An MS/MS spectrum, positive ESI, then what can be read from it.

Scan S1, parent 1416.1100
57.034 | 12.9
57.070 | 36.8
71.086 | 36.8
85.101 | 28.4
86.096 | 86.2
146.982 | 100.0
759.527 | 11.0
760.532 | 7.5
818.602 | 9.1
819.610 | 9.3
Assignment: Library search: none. No formula scored well. By mass alone: 86.096 C5H12N+, 85.101 C6H13+, 71.086 C5H11+, 57.070 C4H9+, 57.034 C3H5O+. Retention 6.0 min.

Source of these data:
Organism: Homo sapiens
Acquired on: Q Exactive
Preparation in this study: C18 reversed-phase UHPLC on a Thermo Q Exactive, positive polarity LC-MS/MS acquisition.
Material: blood plasma
Method: C18 RP-UHPLC, positive mode, Q Exactive
Project: ONR HumanStudy
Tags: Sleep
Repository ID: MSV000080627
